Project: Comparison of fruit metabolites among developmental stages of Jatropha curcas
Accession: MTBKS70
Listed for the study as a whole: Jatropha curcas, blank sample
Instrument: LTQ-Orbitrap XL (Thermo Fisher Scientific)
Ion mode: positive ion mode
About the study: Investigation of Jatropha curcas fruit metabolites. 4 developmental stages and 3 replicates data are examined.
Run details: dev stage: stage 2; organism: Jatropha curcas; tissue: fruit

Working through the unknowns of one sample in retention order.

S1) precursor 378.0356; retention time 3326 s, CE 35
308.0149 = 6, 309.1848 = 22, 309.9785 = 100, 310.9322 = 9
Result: Reads as inorganic or metal-containing ion. Confidence 0.80.

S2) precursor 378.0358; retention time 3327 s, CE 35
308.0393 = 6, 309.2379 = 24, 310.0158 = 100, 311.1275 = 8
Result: Reads as inorganic or metal-containing ion. A better scan would help confirm this. Confidence 0.78.

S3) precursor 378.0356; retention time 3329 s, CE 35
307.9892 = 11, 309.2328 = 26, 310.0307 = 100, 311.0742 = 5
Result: Reads as inorganic or metal-containing ion. A better scan would help confirm this. Confidence 0.78.

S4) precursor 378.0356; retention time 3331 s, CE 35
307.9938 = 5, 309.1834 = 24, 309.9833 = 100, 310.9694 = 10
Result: Reads as inorganic or metal-containing ion. A better scan would help confirm this. Confidence 0.78.

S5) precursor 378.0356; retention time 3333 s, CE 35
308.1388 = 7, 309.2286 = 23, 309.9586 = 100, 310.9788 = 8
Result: Reads as inorganic or metal-containing ion. Confidence 0.80.

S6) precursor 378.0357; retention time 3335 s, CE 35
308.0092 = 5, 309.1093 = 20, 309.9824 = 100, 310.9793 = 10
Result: Reads as inorganic or metal-containing ion. Confidence 0.65.

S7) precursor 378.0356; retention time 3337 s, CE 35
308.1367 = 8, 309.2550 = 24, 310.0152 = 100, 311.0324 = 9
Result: Reads as inorganic or metal-containing ion. A better scan would help confirm this. Confidence 0.78.

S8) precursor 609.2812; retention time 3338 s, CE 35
195.0796 = 15 "C14H11O+", 366.2627 = 13, 369.2791 = 10 "C25H37O2+", 397.1686 = 49, 398.2482 = 100 "C28H32NO+", 436.3190 = 10, 437.1841 = 14, 448.2072 = 64, 449.2271 = 95 "C23H33N2O7+ (C10H8O2 lost)", 578.2947 = 33
Result: Tentatively Reserpine, COC(=O)C1C2CC3c4[nH]c5cc(OC)ccc5c4CCN3CC2CC(OC(=O)c2cc(OC)c(OC)c(OC)c2)C1OC (C33H40N2O9, [M+H]+). A better scan would help confirm this. Confidence 0.52.
Possible structures for C33H40N2O9 [M+H]+ (probability): Reserpine, COC(=O)C1C2CC3c4[nH]c5cc(OC)ccc5c4CCN3CC2CC(OC(=O)c2cc(OC)c(OC)c(OC)c2)C1OC 0.52 | Methoserpidine, COC(=O)C1C2CC3c4[nH]c5ccc(OC)cc5c4CCN3CC2CC(OC(=O)c2cc(OC)c(OC)c(OC)c2)C1OC 0.18 | COC(=O)C1=C(OC)C(OC(=O)c2cc(OC)c(OC)c(OC)c2)CC2CN3CCC4c5ccc(OC)cc5NC4C3CC12 0.03 | none of these 0.27

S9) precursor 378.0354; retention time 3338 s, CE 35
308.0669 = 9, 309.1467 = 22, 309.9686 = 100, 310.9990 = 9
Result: Reads as inorganic or metal-containing ion. A better scan would help confirm this. Confidence 0.78.

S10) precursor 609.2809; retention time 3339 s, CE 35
195.0759 = 20 "C9H11N2O3+", 365.1667 = 13, 368.1107 = 13 "C20H18NO6+", 397.1812 = 100 "C27H25O3+", 398.2449 = 24, 436.1428 = 15 "C24H22NO7+ (C9H19NO2 lost)", 448.2027 = 100, 449.2408 = 24, 577.2271 = 22, 578.2538 = 8
Result: Tentatively Reserpine, COC(=O)C1C2CC3c4[nH]c5cc(OC)ccc5c4CCN3CC2CC(OC(=O)c2cc(OC)c(OC)c(OC)c2)C1OC (C33H40N2O9, [M+H]+). A better scan would help confirm this. Confidence 0.52.
Possible structures for C33H40N2O9 [M+H]+ (probability): Reserpine, COC(=O)C1C2CC3c4[nH]c5cc(OC)ccc5c4CCN3CC2CC(OC(=O)c2cc(OC)c(OC)c(OC)c2)C1OC 0.52 | Methoserpidine, COC(=O)C1C2CC3c4[nH]c5ccc(OC)cc5c4CCN3CC2CC(OC(=O)c2cc(OC)c(OC)c(OC)c2)C1OC 0.10 | none of these 0.38

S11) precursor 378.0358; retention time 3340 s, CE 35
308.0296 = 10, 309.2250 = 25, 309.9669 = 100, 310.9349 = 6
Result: Reads as inorganic or metal-containing ion. A better scan would help confirm this. Confidence 0.78.

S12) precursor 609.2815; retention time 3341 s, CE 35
195.0862 = 16 "C7H15O6+", 365.2084 = 14, 368.1780 = 12, 397.2435 = 100, 398.2511 = 25, 436.2667 = 14, 448.2320 = 98 "C24H34NO7+ (C9H7NO2 lost)", 449.2263 = 24, 577.2249 = 23, 578.2689 = 9
Result: Tentative composition C33H41N2O9+. A better scan would help confirm this. Confidence 0.74.

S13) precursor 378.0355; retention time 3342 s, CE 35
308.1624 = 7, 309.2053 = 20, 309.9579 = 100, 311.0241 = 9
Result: Reads as inorganic or metal-containing ion. Confidence 0.80.

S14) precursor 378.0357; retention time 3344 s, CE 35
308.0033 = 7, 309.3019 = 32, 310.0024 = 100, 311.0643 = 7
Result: Reads as inorganic or metal-containing ion. A better scan would help confirm this. Confidence 0.78.

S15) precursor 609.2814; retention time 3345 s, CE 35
195.0609 = 15 "C5H11N2O6+", 236.1817 = 8, 365.2092 = 14, 368.2483 = 10, 397.2220 = 94, 398.2316 = 25 "C24H32NO4+", 436.1237 = 13, 448.2706 = 100, 449.2648 = 22, 577.2183 = 19
Result: Tentative composition C33H41N2O9+. A better scan would help confirm this. Confidence 0.83.

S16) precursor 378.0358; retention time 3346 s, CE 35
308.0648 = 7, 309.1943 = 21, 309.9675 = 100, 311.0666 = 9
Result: Reads as inorganic or metal-containing ion. A better scan would help confirm this. Confidence 0.78.

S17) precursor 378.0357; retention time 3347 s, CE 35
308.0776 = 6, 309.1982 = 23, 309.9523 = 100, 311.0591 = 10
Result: Reads as inorganic or metal-containing ion. Confidence 0.80.

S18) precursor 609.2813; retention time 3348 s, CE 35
195.0967 = 18 "C6H15N2O5+", 366.2720 = 12, 369.3083 = 8, 397.1942 = 56, 398.2352 = 92, 436.2466 = 8 "C27H34NO4+ (C6H7NO5 lost)", 437.2181 = 13 "C23H33O8+ (C10H8N2O lost)", 448.2214 = 67, 449.2346 = 100 "C28H33O5+ (C5H8N2O4 lost)", 578.2914 = 33
Result: Tentatively Reserpine, COC(=O)C1C2CC3c4[nH]c5cc(OC)ccc5c4CCN3CC2CC(OC(=O)c2cc(OC)c(OC)c(OC)c2)C1OC (C33H40N2O9, [M+H]+). A better scan would help confirm this. Confidence 0.52.
Possible structures for C33H40N2O9 [M+H]+ (probability): Reserpine, COC(=O)C1C2CC3c4[nH]c5cc(OC)ccc5c4CCN3CC2CC(OC(=O)c2cc(OC)c(OC)c(OC)c2)C1OC 0.52 | Methoserpidine, COC(=O)C1C2CC3c4[nH]c5ccc(OC)cc5c4CCN3CC2CC(OC(=O)c2cc(OC)c(OC)c(OC)c2)C1OC 0.06 | none of these 0.42

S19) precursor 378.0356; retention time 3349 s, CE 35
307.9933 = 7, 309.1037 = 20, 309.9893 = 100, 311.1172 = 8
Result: Reads as inorganic or metal-containing ion. A better scan would help confirm this. Confidence 0.78.

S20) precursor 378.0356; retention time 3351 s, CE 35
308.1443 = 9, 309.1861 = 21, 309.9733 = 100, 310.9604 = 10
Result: Reads as inorganic or metal-containing ion. A better scan would help confirm this. Confidence 0.78.

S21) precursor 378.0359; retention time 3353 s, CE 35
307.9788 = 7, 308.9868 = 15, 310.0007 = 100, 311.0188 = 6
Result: Reads as inorganic or metal-containing ion. A better scan would help confirm this. Confidence 0.78.

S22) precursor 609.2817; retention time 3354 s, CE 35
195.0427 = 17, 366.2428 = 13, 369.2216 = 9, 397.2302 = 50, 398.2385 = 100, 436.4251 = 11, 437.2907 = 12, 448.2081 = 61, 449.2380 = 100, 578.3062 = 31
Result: Tentative composition C33H41N2O9+. A better scan would help confirm this.

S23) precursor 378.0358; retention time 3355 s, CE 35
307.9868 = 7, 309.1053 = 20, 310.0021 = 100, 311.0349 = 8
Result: Reads as inorganic or metal-containing ion. A better scan would help confirm this. Confidence 0.78.

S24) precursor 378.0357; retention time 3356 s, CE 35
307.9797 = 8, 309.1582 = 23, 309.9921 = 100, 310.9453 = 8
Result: Reads as inorganic or metal-containing ion. A better scan would help confirm this. Confidence 0.78.

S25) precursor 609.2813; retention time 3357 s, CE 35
195.1198 = 17, 366.2637 = 13, 369.2565 = 9, 397.2408 = 54, 398.2586 = 99, 436.2617 = 9 "C31H34NO+ (C2H7NO8 lost)", 437.1761 = 12, 448.1913 = 65 "C30H26NO3+ (C3H15NO6 lost)", 449.2041 = 100, 578.3691 = 39
Result: Tentatively Reserpine, COC(=O)C1C2CC3c4[nH]c5cc(OC)ccc5c4CCN3CC2CC(OC(=O)c2cc(OC)c(OC)c(OC)c2)C1OC (C33H40N2O9, [M+H]+). A better scan would help confirm this. Confidence 0.58.
Possible structures for C33H40N2O9 [M+H]+ (probability): Reserpine, COC(=O)C1C2CC3c4[nH]c5cc(OC)ccc5c4CCN3CC2CC(OC(=O)c2cc(OC)c(OC)c(OC)c2)C1OC 0.58 | Methoserpidine, COC(=O)C1C2CC3c4[nH]c5ccc(OC)cc5c4CCN3CC2CC(OC(=O)c2cc(OC)c(OC)c(OC)c2)C1OC 0.07 | none of these 0.35

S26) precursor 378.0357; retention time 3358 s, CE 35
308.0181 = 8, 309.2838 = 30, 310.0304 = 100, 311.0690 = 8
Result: Reads as inorganic or metal-containing ion. A better scan would help confirm this. Confidence 0.78.

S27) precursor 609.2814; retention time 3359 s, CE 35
195.0915 = 18 "C13H11N2+", 366.2785 = 11 "C25H36NO+", 369.3297 = 10, 397.2508 = 57, 398.2675 = 92 "C25H36NO3+", 436.1989 = 10 "C22H30NO8+ (C11H11NO lost)", 437.1586 = 13, 448.1917 = 61 "C30H26NO3+ (C3H15NO6 lost)", 449.2112 = 100, 578.3040 = 34
Result: Tentatively Reserpine, COC(=O)C1C2CC3c4[nH]c5cc(OC)ccc5c4CCN3CC2CC(OC(=O)c2cc(OC)c(OC)c(OC)c2)C1OC (C33H40N2O9, [M+H]+). A better scan would help confirm this. Confidence 0.58.
Possible structures for C33H40N2O9 [M+H]+ (probability): Reserpine, COC(=O)C1C2CC3c4[nH]c5cc(OC)ccc5c4CCN3CC2CC(OC(=O)c2cc(OC)c(OC)c(OC)c2)C1OC 0.58 | Methoserpidine, COC(=O)C1C2CC3c4[nH]c5ccc(OC)cc5c4CCN3CC2CC(OC(=O)c2cc(OC)c(OC)c(OC)c2)C1OC 0.07 | none of these 0.35

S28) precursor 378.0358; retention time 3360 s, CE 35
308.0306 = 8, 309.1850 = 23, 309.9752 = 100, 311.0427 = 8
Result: Reads as inorganic or metal-containing ion. Confidence 0.80.

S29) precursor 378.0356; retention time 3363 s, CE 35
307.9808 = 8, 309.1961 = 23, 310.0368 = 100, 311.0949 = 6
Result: Reads as inorganic or metal-containing ion. A better scan would help confirm this. Confidence 0.78.

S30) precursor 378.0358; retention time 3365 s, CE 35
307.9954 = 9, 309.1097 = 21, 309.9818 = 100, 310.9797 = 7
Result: Reads as inorganic or metal-containing ion. A better scan would help confirm this. Confidence 0.78.
